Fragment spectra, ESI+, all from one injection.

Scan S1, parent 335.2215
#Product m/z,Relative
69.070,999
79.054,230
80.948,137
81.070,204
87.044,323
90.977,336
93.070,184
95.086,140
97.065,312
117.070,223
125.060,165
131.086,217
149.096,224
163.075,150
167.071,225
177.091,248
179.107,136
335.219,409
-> Likely formula C20H30O4 ([M+H]+, ion C20H31O4+). Estimated probability 0.76. RT = 4.9 min.
Assigned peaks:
69.070 C5H9+
79.054 C6H7+
81.070 C6H9+
87.044 C4H7O2+
93.070 C7H9+
95.086 C7H11+
97.065 C6H9O+
117.070 C9H9+
125.060 C7H9O2+
131.086 C10H11+
149.096 C10H13O+
163.075 C10H11O2+
167.071 C9H11O3+
177.091 C11H13O2+
179.107 C11H15O2+
335.219 precursor

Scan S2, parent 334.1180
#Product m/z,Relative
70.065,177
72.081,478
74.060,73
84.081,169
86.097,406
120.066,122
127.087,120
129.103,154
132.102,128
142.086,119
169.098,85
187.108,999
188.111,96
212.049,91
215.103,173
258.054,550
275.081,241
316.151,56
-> Candidate ion formulas, none certain: C11H20N5O5S+, score 0.14. Low-mass fragments fit 169.098 C8H13N2O2+, 142.086 C7H12NO2+, 132.102 C6H14NO2+, 129.103 C6H13N2O+, 127.087 C6H11N2O+, 120.066 C4H10NO3+, 86.097 C5H12N+, 84.081 C5H10N+, 74.060 C3H8NO+, 72.081 C4H10N+, 70.065 C4H8N+. RT = 0.3 min

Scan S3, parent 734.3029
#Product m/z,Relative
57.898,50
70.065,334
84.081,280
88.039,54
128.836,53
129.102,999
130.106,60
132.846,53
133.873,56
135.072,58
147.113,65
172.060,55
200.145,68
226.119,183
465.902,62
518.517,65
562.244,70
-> Likely formula C29H47N7O13S ([M+H]+, ion C29H48N7O13S+). Estimated probability 0.89. RT = 1.9 min.
Assigned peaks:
70.065 C4H8N+
84.081 C5H10N+
88.039 C3H6NO2+
129.102 C6H13N2O+
147.113 C6H15N2O2+
226.119 C10H16N3O3+
562.244 C24H40N3O10S+
Possible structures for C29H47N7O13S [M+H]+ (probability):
CSCCC(NC(=O)C(CC(=O)O)NC(=O)C1CCCN1C(=O)C(CCC(=O)O)NC(=O)C(CCCCN)NC(=O)C(N)CC(=O)O)C(=O)O (in silico): 0.10
CSCCC(NC(=O)C(CC(=O)O)NC(=O)C1CCCN1C(=O)C(CCC(=O)O)NC(=O)C(CC(=O)O)NC(=O)C(N)CCCCN)C(=O)O (in silico): 0.04
not listed: 0.86

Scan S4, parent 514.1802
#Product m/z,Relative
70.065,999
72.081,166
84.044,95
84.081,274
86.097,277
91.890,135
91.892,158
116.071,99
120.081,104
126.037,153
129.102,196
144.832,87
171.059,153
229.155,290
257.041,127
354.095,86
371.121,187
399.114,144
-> Candidate ion formulas, none certain: C29H28N3O4S+, score 0.34. Low-mass fragments fit 129.102 C6H13N2O+, 120.081 C8H10N+, 116.071 C5H10NO2+, 86.097 C5H12N+, 84.081 C5H10N+, 84.044 C4H6NO+, 72.081 C4H10N+, 70.065 C4H8N+. RT = 2.2 min

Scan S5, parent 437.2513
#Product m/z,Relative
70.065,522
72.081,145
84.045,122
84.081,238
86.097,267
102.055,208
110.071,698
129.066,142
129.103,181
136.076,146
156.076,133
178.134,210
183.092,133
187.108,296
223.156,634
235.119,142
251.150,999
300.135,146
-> Likely formula C20H32N6O5 ([M+H]+, ion C20H33N6O5+). Class: Polypeptides. Estimated probability 0.89. RT = 0.6 min.
Assigned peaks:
70.065 C4H8N+
72.081 C4H10N+
84.045 C4H6NO+
84.081 C5H10N+
86.097 C5H12N+
102.055 C4H8NO2+
110.071 C5H8N3+
129.066 C5H9N2O2+
129.103 C6H13N2O+
136.076 C8H10NO+
156.076 C6H10N3O2+
178.134 C10H16N3+
183.092 C12H11N2+
187.108 C8H15N2O3+
223.156 C11H19N4O+
235.119 C11H15N4O2+
251.150 C12H19N4O2+
Possible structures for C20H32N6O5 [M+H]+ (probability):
CCC(C)C(NC(=O)C(N)Cc1cnc[nH]1)C(=O)N1CCCC1C(=O)NC(C)C(=O)O (in silico): 0.09
CC(C)CC(NC(=O)C(N)Cc1cnc[nH]1)C(=O)N1CCCC1C(=O)NC(C)C(=O)O (in silico): 0.04
not listed: 0.87

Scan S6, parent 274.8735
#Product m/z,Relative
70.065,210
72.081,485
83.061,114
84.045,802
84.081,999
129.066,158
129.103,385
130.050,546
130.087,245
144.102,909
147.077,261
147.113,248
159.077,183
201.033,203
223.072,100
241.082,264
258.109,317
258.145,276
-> Low-mass fragments fit 72.081 C4H10N+, 70.065 C4H8N+. RT = 0.2 min

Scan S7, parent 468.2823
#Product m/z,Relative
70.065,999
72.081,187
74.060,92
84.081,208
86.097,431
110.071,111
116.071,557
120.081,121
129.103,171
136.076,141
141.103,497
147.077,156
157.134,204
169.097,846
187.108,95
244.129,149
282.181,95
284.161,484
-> Candidate ion formulas, none certain: C22H38N5O6+, score 0.35. Low-mass fragments fit 169.097 C8H13N2O2+, 157.134 C8H17N2O+, 147.077 C5H11N2O3+, 141.103 C7H13N2O+, 136.076 C8H10NO+, 129.103 C6H13N2O+, 120.081 C8H10N+, 116.071 C5H10NO2+, 110.071 C5H8N3+, 86.097 C5H12N+, 84.081 C5H10N+, 74.060 C3H8NO+, 72.081 C4H10N+, 70.065 C4H8N+. RT = 2.4 min

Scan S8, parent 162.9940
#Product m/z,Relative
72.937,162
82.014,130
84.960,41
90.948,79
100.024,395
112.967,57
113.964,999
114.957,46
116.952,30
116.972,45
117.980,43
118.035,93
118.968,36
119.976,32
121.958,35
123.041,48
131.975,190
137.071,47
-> Likely inorganic or metal-containing ion. Estimated probability 0.80. RT = 8.4 min

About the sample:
Organism or sample type: Homo sapiens
Mass spectrometer: Q Exactive
Study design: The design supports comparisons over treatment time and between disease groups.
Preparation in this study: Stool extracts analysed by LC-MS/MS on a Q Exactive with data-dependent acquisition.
Material: feces
Clinical group: inflammatory bowel disease
Time: week 2
Data set: Untargeted Metabolomics Samples UCSD
